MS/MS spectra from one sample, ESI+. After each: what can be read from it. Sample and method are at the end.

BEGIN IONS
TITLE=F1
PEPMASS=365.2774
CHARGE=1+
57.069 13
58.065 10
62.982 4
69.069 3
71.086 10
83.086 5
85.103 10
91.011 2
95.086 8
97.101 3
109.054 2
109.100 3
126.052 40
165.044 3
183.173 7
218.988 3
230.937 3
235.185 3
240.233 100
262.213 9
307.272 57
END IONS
[M+Na]+ of C19H38N2O3; probably Lauramidopropyl betaine, CCCCCCCCCCCC(=O)NCCC[N+](C)(C)CC(=O)[O-] or a near isomer. Likely class: Carboxylic acids and derivatives. (p = 0.85). It comes off at 533 s.
Candidates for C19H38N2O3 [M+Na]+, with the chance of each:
  Lauramidopropyl betaine, CCCCCCCCCCCC(=O)NCCC[N+](C)(C)CC(=O)[O-]: 0.85
  none of these: 0.15

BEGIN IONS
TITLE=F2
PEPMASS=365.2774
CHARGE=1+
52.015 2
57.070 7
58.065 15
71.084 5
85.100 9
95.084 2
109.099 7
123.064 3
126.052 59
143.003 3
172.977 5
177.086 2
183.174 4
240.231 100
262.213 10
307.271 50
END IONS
Peaks explained: 307.271 C17H36N2NaO+, 240.231 C15H30NO+, 126.052 C4H9NNaO2+, 58.065 C3H8N+. [M+Na]+ of C19H38N2O3; probably Lauramidopropyl betaine, CCCCCCCCCCCC(=O)NCCC[N+](C)(C)CC(=O)[O-] or a near isomer. Likely class: Carboxylic acids and derivatives. (p = 0.75). It comes off at 534 s.
Candidates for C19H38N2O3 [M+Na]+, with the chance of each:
  Lauramidopropyl betaine, CCCCCCCCCCCC(=O)NCCC[N+](C)(C)CC(=O)[O-]: 0.75
  none of these: 0.25

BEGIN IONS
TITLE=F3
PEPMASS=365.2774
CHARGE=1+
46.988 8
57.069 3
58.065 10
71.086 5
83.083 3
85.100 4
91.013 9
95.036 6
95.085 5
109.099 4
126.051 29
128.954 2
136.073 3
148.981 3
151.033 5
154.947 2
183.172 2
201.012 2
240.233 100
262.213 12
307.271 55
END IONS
Main product ions: 307.271 C17H36N2NaO+, 240.233 C15H30NO+. [M+Na]+ of C19H38N2O3; probably Lauramidopropyl betaine, CCCCCCCCCCCC(=O)NCCC[N+](C)(C)CC(=O)[O-] or a near isomer. (p = 0.74). It comes off at 535 s.
Candidates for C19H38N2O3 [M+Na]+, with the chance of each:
  Lauramidopropyl betaine, CCCCCCCCCCCC(=O)NCCC[N+](C)(C)CC(=O)[O-]: 0.74
  none of these: 0.26

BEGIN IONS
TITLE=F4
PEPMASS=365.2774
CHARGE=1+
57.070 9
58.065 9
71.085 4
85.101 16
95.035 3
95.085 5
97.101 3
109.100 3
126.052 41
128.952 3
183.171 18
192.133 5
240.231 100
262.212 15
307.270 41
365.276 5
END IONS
Fragments: 307.270 C17H36N2NaO+, 240.231 C15H30NO+, 126.052 C4H9NNaO2+. [M+Na]+ of C19H38N2O3; probably Lauramidopropyl betaine, CCCCCCCCCCCC(=O)NCCC[N+](C)(C)CC(=O)[O-] or a near isomer. Likely class: Carboxylic acids and derivatives. (p = 0.74). It comes off at 536 s.
Candidates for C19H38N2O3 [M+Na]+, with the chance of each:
  Lauramidopropyl betaine, CCCCCCCCCCCC(=O)NCCC[N+](C)(C)CC(=O)[O-]: 0.74
  none of these: 0.26

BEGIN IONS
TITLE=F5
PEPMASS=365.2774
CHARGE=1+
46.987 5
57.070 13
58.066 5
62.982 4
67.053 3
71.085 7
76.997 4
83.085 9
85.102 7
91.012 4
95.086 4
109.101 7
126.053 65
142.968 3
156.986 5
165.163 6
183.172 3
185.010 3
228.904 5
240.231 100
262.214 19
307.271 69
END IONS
Main product ions: 307.271 C17H36N2NaO+, 240.231 C15H30NO+. [M+Na]+ of C19H38N2O3; probably Lauramidopropyl betaine, CCCCCCCCCCCC(=O)NCCC[N+](C)(C)CC(=O)[O-] or a near isomer. (p = 0.75). It comes off at 538 s.
Candidates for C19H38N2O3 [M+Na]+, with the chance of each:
  Lauramidopropyl betaine, CCCCCCCCCCCC(=O)NCCC[N+](C)(C)CC(=O)[O-]: 0.75
  none of these: 0.25

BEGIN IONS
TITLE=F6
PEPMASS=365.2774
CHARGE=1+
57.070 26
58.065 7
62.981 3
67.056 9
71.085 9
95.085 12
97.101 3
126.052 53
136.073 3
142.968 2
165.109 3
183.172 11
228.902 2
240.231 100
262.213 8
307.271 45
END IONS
Peaks explained: 307.271 C17H36N2NaO+, 240.231 C15H30NO+, 126.052 C4H9NNaO2+. [M+Na]+ of C19H38N2O3; probably Lauramidopropyl betaine, CCCCCCCCCCCC(=O)NCCC[N+](C)(C)CC(=O)[O-] or a near isomer. (p = 0.84). It comes off at 539 s.
Candidates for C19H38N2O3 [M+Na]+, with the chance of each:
  Lauramidopropyl betaine, CCCCCCCCCCCC(=O)NCCC[N+](C)(C)CC(=O)[O-]: 0.84
  none of these: 0.16

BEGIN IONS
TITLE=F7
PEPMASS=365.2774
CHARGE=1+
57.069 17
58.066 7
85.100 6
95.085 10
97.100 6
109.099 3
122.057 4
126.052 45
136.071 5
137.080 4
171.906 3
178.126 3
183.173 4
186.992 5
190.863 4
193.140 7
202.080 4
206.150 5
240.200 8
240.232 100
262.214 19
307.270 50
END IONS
Assigned ions: 307.270 C17H36N2NaO+, 240.232 C15H30NO+. [M+Na]+ of C19H38N2O3; probably Lauramidopropyl betaine, CCCCCCCCCCCC(=O)NCCC[N+](C)(C)CC(=O)[O-] or a near isomer. Likely class: Carboxylic acids and derivatives. (p = 0.83). It comes off at 540 s.
Candidates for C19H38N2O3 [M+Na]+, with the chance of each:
  Lauramidopropyl betaine, CCCCCCCCCCCC(=O)NCCC[N+](C)(C)CC(=O)[O-]: 0.83
  none of these: 0.17

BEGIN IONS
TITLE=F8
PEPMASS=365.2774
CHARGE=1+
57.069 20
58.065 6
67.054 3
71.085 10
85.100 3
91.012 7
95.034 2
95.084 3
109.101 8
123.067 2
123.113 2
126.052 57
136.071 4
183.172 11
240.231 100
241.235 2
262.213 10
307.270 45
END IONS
[M+Na]+ of C19H38N2O3; probably Lauramidopropyl betaine, CCCCCCCCCCCC(=O)NCCC[N+](C)(C)CC(=O)[O-] or a near isomer. Likely class: Carboxylic acids and derivatives. (p = 0.85). It comes off at 541 s.
Candidates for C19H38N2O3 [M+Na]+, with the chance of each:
  Lauramidopropyl betaine, CCCCCCCCCCCC(=O)NCCC[N+](C)(C)CC(=O)[O-]: 0.85
  none of these: 0.15

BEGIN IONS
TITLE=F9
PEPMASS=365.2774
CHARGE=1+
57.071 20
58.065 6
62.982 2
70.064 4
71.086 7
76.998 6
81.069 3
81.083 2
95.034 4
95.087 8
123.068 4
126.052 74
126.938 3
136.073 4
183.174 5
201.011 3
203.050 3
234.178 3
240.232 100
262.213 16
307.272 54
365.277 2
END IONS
Fragment formulas: 262.213 C15H29NNaO+, 240.232 C15H30NO+, 126.052 C4H9NNaO2+, 57.071 C4H9+. [M+Na]+ of C19H38N2O3; probably Lauramidopropyl betaine, CCCCCCCCCCCC(=O)NCCC[N+](C)(C)CC(=O)[O-] or a near isomer. Likely class: Carboxylic acids and derivatives. (p = 0.75). It comes off at 544 s.
Candidates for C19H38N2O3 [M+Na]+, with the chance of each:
  Lauramidopropyl betaine, CCCCCCCCCCCC(=O)NCCC[N+](C)(C)CC(=O)[O-]: 0.75
  none of these: 0.25

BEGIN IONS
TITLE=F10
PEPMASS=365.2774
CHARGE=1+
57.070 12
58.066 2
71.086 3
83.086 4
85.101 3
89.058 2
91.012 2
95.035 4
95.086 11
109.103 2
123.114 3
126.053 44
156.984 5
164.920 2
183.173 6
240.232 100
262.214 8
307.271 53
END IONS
Fragments: 240.232 C15H30NO+, 126.053 C4H9NNaO2+. [M+Na]+ of C19H38N2O3; probably Lauramidopropyl betaine, CCCCCCCCCCCC(=O)NCCC[N+](C)(C)CC(=O)[O-] or a near isomer. Likely class: Carboxylic acids and derivatives. (p = 0.75). It comes off at 545 s.
Candidates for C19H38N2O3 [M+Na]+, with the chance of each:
  Lauramidopropyl betaine, CCCCCCCCCCCC(=O)NCCC[N+](C)(C)CC(=O)[O-]: 0.75
  none of these: 0.25

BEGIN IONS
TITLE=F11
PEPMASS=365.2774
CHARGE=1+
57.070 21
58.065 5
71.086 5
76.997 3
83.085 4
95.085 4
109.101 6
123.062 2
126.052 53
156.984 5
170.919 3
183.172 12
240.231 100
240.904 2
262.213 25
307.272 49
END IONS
[M+Na]+ of C19H38N2O3; probably Lauramidopropyl betaine, CCCCCCCCCCCC(=O)NCCC[N+](C)(C)CC(=O)[O-] or a near isomer. (p = 0.75). It comes off at 546 s.
Candidates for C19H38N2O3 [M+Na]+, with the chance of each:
  Lauramidopropyl betaine, CCCCCCCCCCCC(=O)NCCC[N+](C)(C)CC(=O)[O-]: 0.75
  none of these: 0.25

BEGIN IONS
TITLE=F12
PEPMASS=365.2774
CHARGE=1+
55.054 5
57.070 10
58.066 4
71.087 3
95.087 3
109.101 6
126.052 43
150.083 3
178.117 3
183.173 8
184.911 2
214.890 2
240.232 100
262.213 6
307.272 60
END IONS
Assigned ions: 240.232 C15H30NO+, 126.052 C4H9NNaO2+, 57.070 C4H9+. [M+Na]+ of C19H38N2O3; probably Lauramidopropyl betaine, CCCCCCCCCCCC(=O)NCCC[N+](C)(C)CC(=O)[O-] or a near isomer. (p = 0.75). It comes off at 548 s.
Candidates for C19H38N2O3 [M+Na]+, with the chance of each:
  Lauramidopropyl betaine, CCCCCCCCCCCC(=O)NCCC[N+](C)(C)CC(=O)[O-]: 0.75
  none of these: 0.25

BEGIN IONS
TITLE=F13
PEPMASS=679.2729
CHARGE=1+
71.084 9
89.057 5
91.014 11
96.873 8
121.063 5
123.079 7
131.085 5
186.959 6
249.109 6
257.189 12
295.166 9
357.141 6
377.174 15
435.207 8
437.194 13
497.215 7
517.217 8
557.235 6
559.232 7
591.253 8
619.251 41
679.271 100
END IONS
Losses from the precursor: C2H4O2 to 619.251, C6H10O5 to 517.217. Assigned ions: 357.141 C13H25O11+, 249.109 C12H18NaO4+, 123.079 C6H12NaO+, 71.084 C5H11+. Tentative composition C35H44NaO12+. (p = 0.90). It comes off at 548 s.

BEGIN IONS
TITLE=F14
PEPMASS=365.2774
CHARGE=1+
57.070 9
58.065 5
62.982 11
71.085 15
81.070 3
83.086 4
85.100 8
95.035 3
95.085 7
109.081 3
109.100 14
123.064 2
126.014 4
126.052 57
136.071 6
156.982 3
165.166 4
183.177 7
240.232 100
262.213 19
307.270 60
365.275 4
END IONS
Assigned ions: 307.270 C17H36N2NaO+, 240.232 C15H30NO+. [M+Na]+ of C19H38N2O3; probably Lauramidopropyl betaine, CCCCCCCCCCCC(=O)NCCC[N+](C)(C)CC(=O)[O-] or a near isomer. Likely class: Carboxylic acids and derivatives. (p = 0.74). It comes off at 549 s.
Candidates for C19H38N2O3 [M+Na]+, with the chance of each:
  Lauramidopropyl betaine, CCCCCCCCCCCC(=O)NCCC[N+](C)(C)CC(=O)[O-]: 0.74
  none of these: 0.26

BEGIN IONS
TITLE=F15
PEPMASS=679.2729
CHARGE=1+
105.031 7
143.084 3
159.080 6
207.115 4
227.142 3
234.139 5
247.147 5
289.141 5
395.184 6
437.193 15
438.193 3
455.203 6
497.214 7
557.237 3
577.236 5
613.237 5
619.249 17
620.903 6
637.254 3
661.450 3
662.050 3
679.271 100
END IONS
Losses from the precursor: C2H4O2 to 619.249. Main product ions: 577.236 C31H38NaO9+, 159.080 C11H11O+, 105.031 C5H6NaO+. Tentative composition C35H44NaO12+. (p = 0.81). It comes off at 550 s.

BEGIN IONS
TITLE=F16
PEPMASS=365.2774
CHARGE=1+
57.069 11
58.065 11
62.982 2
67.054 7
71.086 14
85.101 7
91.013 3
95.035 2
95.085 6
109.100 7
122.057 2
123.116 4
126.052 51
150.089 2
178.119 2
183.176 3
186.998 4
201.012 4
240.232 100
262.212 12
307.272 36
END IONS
Peaks explained: 262.212 C15H29NNaO+, 240.232 C15H30NO+, 126.052 C4H9NNaO2+, 71.086 C5H11+, 58.065 C3H8N+, 57.069 C4H9+. [M+Na]+ of C19H38N2O3; probably Lauramidopropyl betaine, CCCCCCCCCCCC(=O)NCCC[N+](C)(C)CC(=O)[O-] or a near isomer. (p = 0.85). It comes off at 550 s.
Candidates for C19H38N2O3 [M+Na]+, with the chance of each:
  Lauramidopropyl betaine, CCCCCCCCCCCC(=O)NCCC[N+](C)(C)CC(=O)[O-]: 0.85
  none of these: 0.15

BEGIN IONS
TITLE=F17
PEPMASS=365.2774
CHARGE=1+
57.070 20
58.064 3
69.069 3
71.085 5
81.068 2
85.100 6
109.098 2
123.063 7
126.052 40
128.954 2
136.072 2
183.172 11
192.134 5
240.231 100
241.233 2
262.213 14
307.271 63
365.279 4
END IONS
Peaks explained: 307.271 C17H36N2NaO+, 240.231 C15H30NO+, 126.052 C4H9NNaO2+, 57.070 C4H9+. [M+Na]+ of C19H38N2O3; probably Lauramidopropyl betaine, CCCCCCCCCCCC(=O)NCCC[N+](C)(C)CC(=O)[O-] or a near isomer. Likely class: Carboxylic acids and derivatives. (p = 0.75). It comes off at 552 s.
Candidates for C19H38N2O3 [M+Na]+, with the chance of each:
  Lauramidopropyl betaine, CCCCCCCCCCCC(=O)NCCC[N+](C)(C)CC(=O)[O-]: 0.75
  none of these: 0.25

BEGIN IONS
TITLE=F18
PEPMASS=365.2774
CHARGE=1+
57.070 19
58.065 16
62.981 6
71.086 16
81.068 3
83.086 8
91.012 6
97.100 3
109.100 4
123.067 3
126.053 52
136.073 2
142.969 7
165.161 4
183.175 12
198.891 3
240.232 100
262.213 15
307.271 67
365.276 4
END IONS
[M+Na]+ of C19H38N2O3; probably Lauramidopropyl betaine, CCCCCCCCCCCC(=O)NCCC[N+](C)(C)CC(=O)[O-] or a near isomer. (p = 0.74). It comes off at 553 s.
Candidates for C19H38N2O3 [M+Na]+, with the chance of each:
  Lauramidopropyl betaine, CCCCCCCCCCCC(=O)NCCC[N+](C)(C)CC(=O)[O-]: 0.74
  none of these: 0.26

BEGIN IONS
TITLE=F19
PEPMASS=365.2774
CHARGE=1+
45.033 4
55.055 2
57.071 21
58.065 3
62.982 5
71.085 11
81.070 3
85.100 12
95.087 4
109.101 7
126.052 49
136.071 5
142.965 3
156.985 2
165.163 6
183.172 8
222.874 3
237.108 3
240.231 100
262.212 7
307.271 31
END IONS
Assigned ions: 240.231 C15H30NO+, 126.052 C4H9NNaO2+. [M+Na]+ of C19H38N2O3; probably Lauramidopropyl betaine, CCCCCCCCCCCC(=O)NCCC[N+](C)(C)CC(=O)[O-] or a near isomer. Likely class: Carboxylic acids and derivatives. (p = 0.84). It comes off at 556 s.
Candidates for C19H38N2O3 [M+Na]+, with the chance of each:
  Lauramidopropyl betaine, CCCCCCCCCCCC(=O)NCCC[N+](C)(C)CC(=O)[O-]: 0.84
  none of these: 0.16

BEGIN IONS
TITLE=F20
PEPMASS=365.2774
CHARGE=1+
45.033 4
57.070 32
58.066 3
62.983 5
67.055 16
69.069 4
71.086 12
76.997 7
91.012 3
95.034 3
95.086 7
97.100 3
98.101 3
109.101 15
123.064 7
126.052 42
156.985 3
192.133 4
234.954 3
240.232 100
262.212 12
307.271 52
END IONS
Main product ions: 307.271 C17H36N2NaO+, 240.232 C15H30NO+, 126.052 C4H9NNaO2+, 57.070 C4H9+. [M+Na]+ of C19H38N2O3; probably Lauramidopropyl betaine, CCCCCCCCCCCC(=O)NCCC[N+](C)(C)CC(=O)[O-] or a near isomer. (p = 0.84). It comes off at 557 s.
Candidates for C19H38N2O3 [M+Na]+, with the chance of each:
  Lauramidopropyl betaine, CCCCCCCCCCCC(=O)NCCC[N+](C)(C)CC(=O)[O-]: 0.84
  none of these: 0.16

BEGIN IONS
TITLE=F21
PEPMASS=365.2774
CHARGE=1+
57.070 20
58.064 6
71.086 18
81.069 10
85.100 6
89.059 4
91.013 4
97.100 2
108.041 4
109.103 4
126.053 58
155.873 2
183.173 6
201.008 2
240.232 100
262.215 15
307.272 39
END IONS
Fragments: 240.232 C15H30NO+, 183.173 C12H23O+, 126.053 C4H9NNaO2+, 71.086 C5H11+, 58.064 C3H8N+, 57.070 C4H9+. [M+Na]+ of C19H38N2O3; probably Lauramidopropyl betaine, CCCCCCCCCCCC(=O)NCCC[N+](C)(C)CC(=O)[O-] or a near isomer. (p = 0.74). It comes off at 558 s.
Candidates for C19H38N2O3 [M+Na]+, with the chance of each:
  Lauramidopropyl betaine, CCCCCCCCCCCC(=O)NCCC[N+](C)(C)CC(=O)[O-]: 0.74
  none of these: 0.26

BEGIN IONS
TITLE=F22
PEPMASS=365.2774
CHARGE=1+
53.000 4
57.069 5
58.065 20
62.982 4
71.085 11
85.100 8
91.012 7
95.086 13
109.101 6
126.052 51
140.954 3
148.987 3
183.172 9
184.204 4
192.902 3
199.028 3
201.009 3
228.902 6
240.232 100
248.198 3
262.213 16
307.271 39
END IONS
Fragment formulas: 262.213 C15H29NNaO+, 240.232 C15H30NO+, 126.052 C4H9NNaO2+, 95.086 C7H11+, 71.085 C5H11+, 58.065 C3H8N+. [M+Na]+ of C19H38N2O3; probably Lauramidopropyl betaine, CCCCCCCCCCCC(=O)NCCC[N+](C)(C)CC(=O)[O-] or a near isomer. Likely class: Carboxylic acids and derivatives. (p = 0.83). It comes off at 560 s.
Candidates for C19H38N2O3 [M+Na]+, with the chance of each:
  Lauramidopropyl betaine, CCCCCCCCCCCC(=O)NCCC[N+](C)(C)CC(=O)[O-]: 0.83
  none of these: 0.17

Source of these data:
Organism or sample type: Euphorbia amygdaloides ssp semiperfoliata
Preparation in this study: Plant extract and fractions analysed by supercritical fluid chromatography (CO2 with ethanol) on an Agilent 6540 QTOF.
Method: SFC-QTOF MS/MS, Agilent 6540, CO2 with ethanol
Title: SFC-MS/MS of extract and fractions from Euphorbia amygdaloides ssp semiperfoliata (Euphorbiaceae, plant)
Repository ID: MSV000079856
